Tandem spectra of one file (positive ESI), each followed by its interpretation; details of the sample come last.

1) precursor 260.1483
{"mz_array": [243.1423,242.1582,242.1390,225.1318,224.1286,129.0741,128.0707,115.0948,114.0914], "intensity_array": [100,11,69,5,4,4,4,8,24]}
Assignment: Likely formula C12H21NO5 ([M+H]+, ion C12H22NO5+). Much of the strong signal is not assigned to this ion. Eluted at 7.7 min.

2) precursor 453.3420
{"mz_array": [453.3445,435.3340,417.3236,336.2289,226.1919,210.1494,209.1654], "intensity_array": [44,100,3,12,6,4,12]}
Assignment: Tentatively O=C1CCCCC(=O)NCCCCCCNC(=O)CCCCC(=O)NCCCCCCN1 (C24H44N4O4, [M+H]+). Class: Lactams. Confidence 0.64. Eluted at 7.8 min.
Candidates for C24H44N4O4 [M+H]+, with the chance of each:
- O=C1CCCCC(=O)NCCCCCCNC(=O)CCCCC(=O)NCCCCCCN1 (0.64)
- O=C1CCCCCNC(=O)CCCCCNC(=O)CCCCCNC(=O)CCCCCN1 (0.08)
- not listed (0.28)
Fragment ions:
- 453.3445 = precursor
- 435.3340 = C24H43N4O3+
- 336.2289 = C18H30N3O3+
- 226.1919 = C12H24N3O+
- 209.1654 = C12H21N2O+

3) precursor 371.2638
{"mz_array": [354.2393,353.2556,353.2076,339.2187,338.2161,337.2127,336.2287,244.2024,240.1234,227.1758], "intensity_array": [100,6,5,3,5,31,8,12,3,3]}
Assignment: [M+H]+ of C18H34N4O4; a weak lead is N'-[6-[(6-amino-6-oxohexanoyl)amino]hexyl]hexanediamide, NC(=O)CCCCC(=O)NCCCCCCNC(=O)CCCCC(N)=O or something close to it. Confidence 0.50. Eluted at 8.0 min.
Candidates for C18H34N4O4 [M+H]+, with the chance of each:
- N'-[6-[(6-amino-6-oxohexanoyl)amino]hexyl]hexanediamide, NC(=O)CCCCC(=O)NCCCCCCNC(=O)CCCCC(N)=O (0.39)
- not listed (0.61)
Fragment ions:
- 354.2393 = C18H32N3O4+
- 353.2556 = C18H33N4O3+
- 336.2287 = C18H30N3O3+
- 244.2024 = C12H26N3O2+

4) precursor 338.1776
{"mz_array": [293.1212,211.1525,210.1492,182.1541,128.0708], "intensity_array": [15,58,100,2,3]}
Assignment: Neutral losses: C2H7N to 293.1212. Formula candidates: C18H28NO3S+, score 0.68. The first would be C18H27NO3S as [M+H]+. Under C18H28NO3S+: fragments: 293.1212 C16H21O3S+, 211.1525 C13H23S+, 210.1492 C12H20NO2+. Eluted at 8.2 min.

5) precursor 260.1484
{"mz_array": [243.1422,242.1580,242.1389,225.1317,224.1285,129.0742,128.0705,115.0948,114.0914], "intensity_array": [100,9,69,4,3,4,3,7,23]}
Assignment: Likely formula C12H21NO5 ([M+H]+, ion C12H22NO5+). Much of the strong signal is not assigned to this ion. Eluted at 8.3 min.

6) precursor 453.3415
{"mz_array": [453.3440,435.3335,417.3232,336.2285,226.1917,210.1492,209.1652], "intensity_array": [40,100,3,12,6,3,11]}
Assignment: Tentatively O=C1CCCCC(=O)NCCCCCCNC(=O)CCCCC(=O)NCCCCCCN1 (C24H44N4O4, [M+H]+). Class: Lactams. Confidence 0.64. Eluted at 8.4 min.
Candidates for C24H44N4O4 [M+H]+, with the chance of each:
- O=C1CCCCC(=O)NCCCCCCNC(=O)CCCCC(=O)NCCCCCCN1 (0.64)
- O=C1CCCCCNC(=O)CCCCCNC(=O)CCCCCNC(=O)CCCCCN1 (0.08)
- not listed (0.28)
Fragment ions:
- 453.3440 = precursor
- 435.3335 = C24H43N4O3+
- 336.2285 = C18H30N3O3+
- 226.1917 = C12H24N3O+
- 209.1652 = C12H21N2O+

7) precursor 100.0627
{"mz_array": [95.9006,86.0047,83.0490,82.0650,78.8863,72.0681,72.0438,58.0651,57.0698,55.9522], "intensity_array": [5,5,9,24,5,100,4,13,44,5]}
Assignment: Neutral losses: CO to 72.0681. Small ions: 58.0651 C3H8N+. Eluted at 8.6 min.

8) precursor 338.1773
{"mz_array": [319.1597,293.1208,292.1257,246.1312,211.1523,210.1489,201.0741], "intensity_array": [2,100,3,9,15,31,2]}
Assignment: Neutral losses: C2H7N to 293.1208. Formula candidates: C18H28NO3S+, score 0.26. Eluted at 8.7 min.

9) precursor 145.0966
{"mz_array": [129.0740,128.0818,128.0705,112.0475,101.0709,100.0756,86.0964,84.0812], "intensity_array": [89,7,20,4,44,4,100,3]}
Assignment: Likely formula C6H12N2O2 ([M+H]+, ion C6H13N2O2+). Confidence 0.90. Eluted at 8.8 min.
Candidates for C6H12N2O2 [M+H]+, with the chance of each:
- Adipamide, NC(=O)CCCCC(N)=O (0.39)
- 2-amino-N-oxohexanamide, CCCCC(N)C(=O)N=O (0.04)
- not listed (0.57)
Fragment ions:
- 128.0705 = C6H10NO2+
- 101.0709 = C4H9N2O+
- 100.0756 = C5H10NO+
- 86.0964 = C5H12N+

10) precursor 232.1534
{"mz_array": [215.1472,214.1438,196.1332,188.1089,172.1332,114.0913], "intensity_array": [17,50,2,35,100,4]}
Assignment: Best ion formula, uncertain: C11H22NO4+. The call may need more than this one scan. Confidence 0.56. Eluted at 8.9 min.
Fragment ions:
- 214.1438 = C11H20NO3+
- 172.1332 = C9H18NO2+

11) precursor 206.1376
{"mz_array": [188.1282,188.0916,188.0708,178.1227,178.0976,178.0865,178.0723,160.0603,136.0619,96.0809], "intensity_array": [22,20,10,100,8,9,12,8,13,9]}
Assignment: Neutral losses: H2O to 188.1282. Eluted at 9.5 min.

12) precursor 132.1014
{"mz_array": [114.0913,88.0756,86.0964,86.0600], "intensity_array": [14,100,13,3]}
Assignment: Likely formula C6H13NO2 ([M+H]+, ion C6H14NO2+). Confidence 0.86. Eluted at 9.7 min.
Fragment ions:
- 114.0913 = C6H12NO+
- 88.0756 = C4H10NO+
- 86.0964 = C5H12N+

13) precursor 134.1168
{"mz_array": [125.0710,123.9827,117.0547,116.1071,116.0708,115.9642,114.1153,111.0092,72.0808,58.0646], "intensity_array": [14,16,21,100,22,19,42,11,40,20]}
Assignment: Likely formula C6H15NO2 ([M+H]+, ion C6H16NO2+). Confidence 0.89. Eluted at 9.9 min.
Fragment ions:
- 116.1071 = C6H14NO+
- 72.0808 = C4H10N+
- 58.0646 = C3H8N+

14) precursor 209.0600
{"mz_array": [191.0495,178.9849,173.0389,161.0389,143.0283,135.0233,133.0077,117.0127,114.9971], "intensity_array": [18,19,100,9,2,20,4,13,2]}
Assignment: Neutral losses: H2O to 191.0495, 2 H2O to 173.0389. Formula candidates: C14H9O2+, score 0.86; C6H13N2O4S+, score 0.12. Eluted at 10.0 min.

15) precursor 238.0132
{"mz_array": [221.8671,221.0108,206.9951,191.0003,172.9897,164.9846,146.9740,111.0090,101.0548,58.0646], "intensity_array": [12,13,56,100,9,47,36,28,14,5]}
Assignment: Probably not a sample metabolite as such: iron adduct ion, FeC6H14O6+. Confidence 0.65. Eluted at 10.0 min.

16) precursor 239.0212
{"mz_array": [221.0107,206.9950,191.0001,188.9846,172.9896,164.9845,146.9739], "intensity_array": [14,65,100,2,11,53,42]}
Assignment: Probably not a sample metabolite as such: iron adduct ion, FeC6H15O6+. Confidence 0.93. Eluted at 10.1 min.

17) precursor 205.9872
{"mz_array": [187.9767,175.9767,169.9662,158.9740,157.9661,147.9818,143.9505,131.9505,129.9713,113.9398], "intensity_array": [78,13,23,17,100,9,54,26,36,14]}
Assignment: Neutral losses: H2O to 187.9767, CH2O to 175.9767, 2 H2O to 169.9662. Eluted at 10.1 min.

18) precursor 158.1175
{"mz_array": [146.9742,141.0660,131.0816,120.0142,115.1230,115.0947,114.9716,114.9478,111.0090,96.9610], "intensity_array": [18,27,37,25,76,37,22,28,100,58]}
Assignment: Best ion formula, uncertain: C8H16NO2+. Much of the strong signal is not assigned to this ion. Eluted at 10.2 min.

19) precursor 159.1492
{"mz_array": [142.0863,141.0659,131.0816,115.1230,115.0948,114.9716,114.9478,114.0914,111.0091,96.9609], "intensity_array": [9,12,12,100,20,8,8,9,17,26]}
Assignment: Likely formula C8H18N2O ([M+H]+, ion C8H19N2O+). Confidence 0.79. Eluted at 10.2 min.
Fragment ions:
- 115.1230 = C6H15N2+
- 114.0914 = C6H12NO+

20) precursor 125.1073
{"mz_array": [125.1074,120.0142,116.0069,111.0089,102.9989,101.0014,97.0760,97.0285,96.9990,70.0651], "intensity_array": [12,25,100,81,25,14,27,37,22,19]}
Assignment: Neutral losses: C2H4 to 97.0760. Small ions: 97.0760 C5H9N2+, 70.0651 C4H8N+. Often a marker: 70.0651 (proline immonium); isomers are possible. Eluted at 10.2 min.

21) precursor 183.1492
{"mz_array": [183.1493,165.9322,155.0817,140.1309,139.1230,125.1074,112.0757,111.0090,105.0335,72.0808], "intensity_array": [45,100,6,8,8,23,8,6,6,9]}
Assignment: Best ion formula, uncertain: C10H19N2O+. This ion alone may not settle the call. Much of the strong signal is not assigned to this ion. Eluted at 10.2 min.

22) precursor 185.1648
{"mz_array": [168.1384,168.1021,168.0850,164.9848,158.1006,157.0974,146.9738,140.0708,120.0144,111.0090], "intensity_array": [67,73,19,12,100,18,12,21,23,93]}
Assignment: Best ion formula, uncertain: C10H21N2O+. Much of the strong signal is not assigned to this ion. Eluted at 10.3 min.

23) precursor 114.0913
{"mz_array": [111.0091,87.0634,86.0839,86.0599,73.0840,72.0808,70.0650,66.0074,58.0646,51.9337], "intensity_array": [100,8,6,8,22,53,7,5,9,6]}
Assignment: Likely formula C6H11NO ([M+H]+, ion C6H12NO+). Much of the strong signal is not assigned to this ion. Eluted at 10.3 min.

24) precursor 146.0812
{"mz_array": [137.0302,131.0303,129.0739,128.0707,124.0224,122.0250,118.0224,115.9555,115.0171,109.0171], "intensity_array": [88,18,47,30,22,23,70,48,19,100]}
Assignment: Likely formula C6H11NO3 ([M+H]+, ion C6H12NO3+). Much of the strong signal is not assigned to this ion. Eluted at 10.4 min.

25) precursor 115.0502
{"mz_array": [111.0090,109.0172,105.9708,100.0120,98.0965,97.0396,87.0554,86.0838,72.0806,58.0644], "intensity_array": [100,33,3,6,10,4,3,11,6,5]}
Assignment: Likely formula C4H6N2O2 ([M+H]+, ion C4H7N2O2+). Much of the strong signal is not assigned to this ion. Eluted at 10.4 min.

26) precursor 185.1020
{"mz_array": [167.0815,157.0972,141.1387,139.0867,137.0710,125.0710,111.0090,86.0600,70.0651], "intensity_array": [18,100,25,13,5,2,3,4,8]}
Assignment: Small ions: 70.0651 C4H8N+. Eluted at 10.4 min.

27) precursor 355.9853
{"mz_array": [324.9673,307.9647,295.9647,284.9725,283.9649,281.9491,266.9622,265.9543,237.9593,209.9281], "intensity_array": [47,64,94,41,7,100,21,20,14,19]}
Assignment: Neutral losses: C2H4O2 to 295.9647, C6H10O4 to 209.9281. Eluted at 10.4 min.

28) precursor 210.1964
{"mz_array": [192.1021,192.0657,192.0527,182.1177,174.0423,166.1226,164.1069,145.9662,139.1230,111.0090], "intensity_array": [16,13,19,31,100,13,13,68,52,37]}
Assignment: Best ion formula, uncertain: C12H24N3+. The call may need more than this one scan. Much of the strong signal is not assigned to this ion. Eluted at 10.5 min.

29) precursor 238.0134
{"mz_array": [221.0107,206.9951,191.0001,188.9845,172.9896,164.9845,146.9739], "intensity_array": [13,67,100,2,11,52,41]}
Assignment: Probably not a sample metabolite as such: iron adduct ion, FeC6H14O6+. Confidence 0.65. Eluted at 10.6 min.

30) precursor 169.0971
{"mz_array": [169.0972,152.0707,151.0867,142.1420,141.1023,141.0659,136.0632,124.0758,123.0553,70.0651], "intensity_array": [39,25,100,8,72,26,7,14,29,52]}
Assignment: [M+H]+ of C8H12N2O2; a weak lead is Cyclo(-Ala-Pro), CC1N=C(O)C2CCCN2C1=O or something close to it. Confidence 0.51. Eluted at 10.7 min.
Candidates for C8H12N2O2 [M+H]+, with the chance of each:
- Cyclo(-Ala-Pro), CC1N=C(O)C2CCCN2C1=O (0.34)
- not listed (0.66)
Fragment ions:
- 169.0972 = precursor
- 152.0707 = C8H10NO2+
- 151.0867 = C8H11N2O+
- 141.1023 = C7H13N2O+
- 141.0659 = C6H9N2O2+
- 124.0758 = C7H10NO+
- 123.0553 = C6H7N2O+
- 70.0651 = C4H8N+

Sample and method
Source given for the study: environmental samples
Acquired on: LTQ Orbitrap Velos Pro
Sample: treatment: DBNPA biocide; material: stream water; setting: West Elk stream; time: day 0; microcosm type: abiotic; health: hydraulic fracturing unimpacted
Data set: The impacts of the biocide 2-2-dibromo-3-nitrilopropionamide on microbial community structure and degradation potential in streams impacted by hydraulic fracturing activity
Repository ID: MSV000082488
